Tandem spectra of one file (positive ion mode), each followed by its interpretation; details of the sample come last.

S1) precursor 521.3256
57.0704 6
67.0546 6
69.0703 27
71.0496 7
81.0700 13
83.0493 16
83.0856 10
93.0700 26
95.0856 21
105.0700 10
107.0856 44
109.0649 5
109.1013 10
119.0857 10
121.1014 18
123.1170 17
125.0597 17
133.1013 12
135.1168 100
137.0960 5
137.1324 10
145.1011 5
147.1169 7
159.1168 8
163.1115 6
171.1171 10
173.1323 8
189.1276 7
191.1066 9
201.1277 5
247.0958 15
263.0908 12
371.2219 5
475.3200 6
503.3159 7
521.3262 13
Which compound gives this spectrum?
Tentative composition C31H46NaO5+. Another ion of the same compound would help confirm this. Confidence 0.76. Elutes at 7.3 min.

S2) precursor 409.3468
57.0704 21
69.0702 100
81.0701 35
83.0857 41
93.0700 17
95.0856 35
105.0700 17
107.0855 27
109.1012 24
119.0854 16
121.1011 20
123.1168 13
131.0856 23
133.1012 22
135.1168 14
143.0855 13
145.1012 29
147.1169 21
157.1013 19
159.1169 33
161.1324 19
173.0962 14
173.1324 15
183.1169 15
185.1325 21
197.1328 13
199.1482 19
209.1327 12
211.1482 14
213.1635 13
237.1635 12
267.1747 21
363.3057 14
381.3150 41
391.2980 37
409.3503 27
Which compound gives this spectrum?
The ion is C29H45O+. A better scan would help confirm this. Confidence 0.95. Elutes at 7.3 min.

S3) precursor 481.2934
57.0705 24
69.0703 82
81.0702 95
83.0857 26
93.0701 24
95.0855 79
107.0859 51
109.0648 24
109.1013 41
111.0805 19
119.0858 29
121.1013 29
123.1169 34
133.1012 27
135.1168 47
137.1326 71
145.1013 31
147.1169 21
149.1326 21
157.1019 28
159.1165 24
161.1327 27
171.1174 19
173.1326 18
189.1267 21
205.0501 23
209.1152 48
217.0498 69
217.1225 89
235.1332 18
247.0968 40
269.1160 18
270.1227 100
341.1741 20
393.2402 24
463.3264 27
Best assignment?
Ranked ion formulas (unconfirmed): C23H46O8P+ (score 0.29, explains 88%). Low-mass fragments fit 145.1013 C11H13+, 137.1326 C10H17+, 123.1169 C9H15+, 109.1013 C8H13+, 107.0859 C8H11+, 95.0855 C7H11+, 81.0702 C6H9+, 69.0703 C5H9+. Elutes at 7.3 min.

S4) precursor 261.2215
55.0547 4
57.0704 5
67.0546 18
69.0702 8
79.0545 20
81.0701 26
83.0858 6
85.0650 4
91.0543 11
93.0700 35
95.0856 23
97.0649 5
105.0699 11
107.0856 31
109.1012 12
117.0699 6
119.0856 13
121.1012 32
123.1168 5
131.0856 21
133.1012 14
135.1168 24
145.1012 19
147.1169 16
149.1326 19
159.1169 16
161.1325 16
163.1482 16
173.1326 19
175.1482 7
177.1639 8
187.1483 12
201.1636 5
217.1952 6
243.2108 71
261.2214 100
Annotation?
Main product ions: 243.2108 C18H27+, 93.0700 C7H9+. A weak lead: FA 18:3, C18H30O2, [M+H-H2O]+. Confidence 0.54. Elutes at 7.3 min.

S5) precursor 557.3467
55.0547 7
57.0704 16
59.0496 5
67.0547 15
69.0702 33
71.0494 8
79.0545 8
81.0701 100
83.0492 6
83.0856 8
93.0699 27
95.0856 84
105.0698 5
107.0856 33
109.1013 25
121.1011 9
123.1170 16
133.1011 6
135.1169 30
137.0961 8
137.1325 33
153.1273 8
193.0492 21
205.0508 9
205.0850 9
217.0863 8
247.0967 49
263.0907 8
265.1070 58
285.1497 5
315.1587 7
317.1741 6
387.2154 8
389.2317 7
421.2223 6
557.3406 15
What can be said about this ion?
Fragments: 95.0856 C7H11+, 81.0701 C6H9+. Tentative composition C33H49O7+. Confidence 0.53. Elutes at 7.3 min.

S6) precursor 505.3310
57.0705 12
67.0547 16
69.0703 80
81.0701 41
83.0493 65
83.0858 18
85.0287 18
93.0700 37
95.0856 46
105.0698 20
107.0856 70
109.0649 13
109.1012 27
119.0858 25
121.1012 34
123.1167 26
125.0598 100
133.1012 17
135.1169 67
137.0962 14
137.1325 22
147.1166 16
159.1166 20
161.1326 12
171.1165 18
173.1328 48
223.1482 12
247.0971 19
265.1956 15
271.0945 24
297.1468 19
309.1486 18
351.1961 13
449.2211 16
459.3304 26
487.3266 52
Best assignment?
Ranked ion formulas (unconfirmed): C33H45O4+ (score 0.72, explains 86%). If C33H45O4+: main product ions: 125.0598 C7H9O2+, 107.0856 C8H11+, 69.0703 C5H9+. Elutes at 7.3 min.

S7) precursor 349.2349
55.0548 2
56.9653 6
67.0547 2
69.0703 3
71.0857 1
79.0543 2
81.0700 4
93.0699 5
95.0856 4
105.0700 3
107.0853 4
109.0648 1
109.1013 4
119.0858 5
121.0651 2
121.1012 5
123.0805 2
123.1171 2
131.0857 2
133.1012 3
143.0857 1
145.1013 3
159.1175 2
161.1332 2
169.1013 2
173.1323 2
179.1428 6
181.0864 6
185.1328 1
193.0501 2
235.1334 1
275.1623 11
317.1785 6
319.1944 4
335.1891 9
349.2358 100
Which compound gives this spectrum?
Tentative composition C19H34NaO4+. A better scan would help confirm this. Confidence 0.80. Elutes at 7.3 min.

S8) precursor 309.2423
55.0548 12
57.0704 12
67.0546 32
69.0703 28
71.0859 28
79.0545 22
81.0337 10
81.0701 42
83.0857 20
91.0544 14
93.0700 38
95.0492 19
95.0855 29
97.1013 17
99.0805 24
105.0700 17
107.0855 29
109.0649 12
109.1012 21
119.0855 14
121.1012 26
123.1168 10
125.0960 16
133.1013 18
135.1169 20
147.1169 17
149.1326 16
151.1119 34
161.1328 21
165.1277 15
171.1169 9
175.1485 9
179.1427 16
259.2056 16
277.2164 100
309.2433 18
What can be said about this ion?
Probably FA 18:3;O methyl ester, C19H32O3, as [M+H]+. Confidence 0.74. Elutes at 7.3 min.

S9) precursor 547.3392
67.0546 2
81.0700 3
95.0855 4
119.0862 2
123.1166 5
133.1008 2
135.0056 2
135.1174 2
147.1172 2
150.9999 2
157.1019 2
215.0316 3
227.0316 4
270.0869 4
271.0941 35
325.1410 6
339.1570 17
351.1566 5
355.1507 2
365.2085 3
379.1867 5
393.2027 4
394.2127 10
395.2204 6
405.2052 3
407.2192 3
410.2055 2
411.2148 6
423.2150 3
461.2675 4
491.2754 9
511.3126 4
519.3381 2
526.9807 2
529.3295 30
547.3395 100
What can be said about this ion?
Ranked ion formulas (unconfirmed): C28H52O8P+ (score 0.75, explains 92%); C33H48NaO5+ (score 0.18, explains 92%). If right, neutral C28H51O8P, [M+H]+. If C28H52O8P+: fragment formulas: 529.3295 C28H50O7P+, 339.1570 C14H28O7P+, 271.0941 C9H20O7P+. Mass differences fit H2O to 529.3295, C4H8 to 491.2754. Elutes at 7.3 min.

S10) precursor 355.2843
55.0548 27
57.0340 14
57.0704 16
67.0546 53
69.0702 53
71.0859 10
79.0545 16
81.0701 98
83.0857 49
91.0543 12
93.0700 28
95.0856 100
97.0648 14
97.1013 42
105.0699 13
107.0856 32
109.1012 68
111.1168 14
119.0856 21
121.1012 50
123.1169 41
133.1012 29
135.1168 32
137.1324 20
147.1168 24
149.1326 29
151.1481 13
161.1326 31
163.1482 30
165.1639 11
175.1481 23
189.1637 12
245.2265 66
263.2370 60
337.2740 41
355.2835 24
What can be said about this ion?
Fragments: 245.2265 C18H29+, 109.1012 C8H13+, 95.0856 C7H11+, 81.0701 C6H9+. C21H39O4+; most likely C21H38O4 as [M+H]+. No structure assigned. Confidence 0.97. Elutes at 7.4 min.

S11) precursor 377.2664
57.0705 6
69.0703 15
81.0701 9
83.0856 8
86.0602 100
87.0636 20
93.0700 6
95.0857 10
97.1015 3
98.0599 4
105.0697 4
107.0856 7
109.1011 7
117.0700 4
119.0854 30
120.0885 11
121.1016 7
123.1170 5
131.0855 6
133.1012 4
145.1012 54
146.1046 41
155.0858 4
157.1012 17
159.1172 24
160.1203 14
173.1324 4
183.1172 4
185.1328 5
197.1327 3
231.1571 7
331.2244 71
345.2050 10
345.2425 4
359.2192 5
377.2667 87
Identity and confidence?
Tentative composition C21H38NaO4+. Another ion of the same compound would help confirm this. Confidence 0.76. Elutes at 7.4 min.

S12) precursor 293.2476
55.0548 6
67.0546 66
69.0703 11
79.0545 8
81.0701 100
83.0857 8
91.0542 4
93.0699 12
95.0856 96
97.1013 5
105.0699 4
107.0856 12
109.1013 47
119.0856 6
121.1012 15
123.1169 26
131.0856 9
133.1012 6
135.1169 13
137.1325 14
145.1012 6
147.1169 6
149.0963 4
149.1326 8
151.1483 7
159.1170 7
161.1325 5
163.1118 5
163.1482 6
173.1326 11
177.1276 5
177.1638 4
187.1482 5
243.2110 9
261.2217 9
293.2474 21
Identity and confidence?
Peaks explained: 109.1013 C8H13+, 95.0856 C7H11+, 81.0701 C6H9+, 67.0546 C5H7+. A weak lead: FA 18:3 methyl ester, C19H32O2, [M+H]+. Confidence 0.59. Elutes at 7.4 min.

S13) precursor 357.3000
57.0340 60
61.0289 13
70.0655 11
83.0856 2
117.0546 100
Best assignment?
Low-mass fragments fit 117.0546 C5H9O3+, 70.0655 C4H8N+, 61.0289 C2H5O2+. Elutes at 7.5 min.

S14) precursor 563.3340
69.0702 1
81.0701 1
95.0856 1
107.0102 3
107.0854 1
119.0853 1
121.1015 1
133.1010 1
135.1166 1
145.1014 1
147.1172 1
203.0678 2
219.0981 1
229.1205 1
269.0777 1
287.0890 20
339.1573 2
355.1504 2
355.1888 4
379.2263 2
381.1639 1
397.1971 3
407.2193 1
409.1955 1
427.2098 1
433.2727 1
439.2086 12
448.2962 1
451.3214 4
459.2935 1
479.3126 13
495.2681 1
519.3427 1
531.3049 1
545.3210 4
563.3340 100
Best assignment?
Tentative composition C33H48NaO6+. Confidence 0.66. Elutes at 7.5 min.

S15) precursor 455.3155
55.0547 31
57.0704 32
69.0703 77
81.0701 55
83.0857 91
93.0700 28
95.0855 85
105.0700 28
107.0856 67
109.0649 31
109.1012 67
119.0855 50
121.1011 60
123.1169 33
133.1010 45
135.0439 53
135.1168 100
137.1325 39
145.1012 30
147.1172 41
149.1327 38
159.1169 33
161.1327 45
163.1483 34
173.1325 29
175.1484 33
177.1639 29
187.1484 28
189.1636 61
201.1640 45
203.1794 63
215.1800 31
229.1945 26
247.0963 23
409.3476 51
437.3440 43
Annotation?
Fragments: 107.0856 C8H11+, 95.0855 C7H11+, 83.0857 C6H11+, 69.0703 C5H9+. C29H43O4+; most likely C29H42O4 as [M+H]+. No structure assigned. Confidence 0.82. Elutes at 7.5 min.

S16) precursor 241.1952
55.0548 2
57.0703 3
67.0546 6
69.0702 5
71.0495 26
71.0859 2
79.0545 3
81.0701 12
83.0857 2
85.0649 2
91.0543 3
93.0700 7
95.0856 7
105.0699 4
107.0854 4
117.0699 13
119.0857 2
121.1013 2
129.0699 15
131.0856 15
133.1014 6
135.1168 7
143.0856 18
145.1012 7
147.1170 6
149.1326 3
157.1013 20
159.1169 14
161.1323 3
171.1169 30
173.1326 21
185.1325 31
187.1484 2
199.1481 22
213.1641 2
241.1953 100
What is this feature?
Fragments: 185.1325 C14H17+, 171.1169 C13H15+. Tentative composition C18H25+. Confidence 0.80. Elutes at 7.5 min.

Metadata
Source given for the study: environmental samples
MS platform: Q Exactive
Method: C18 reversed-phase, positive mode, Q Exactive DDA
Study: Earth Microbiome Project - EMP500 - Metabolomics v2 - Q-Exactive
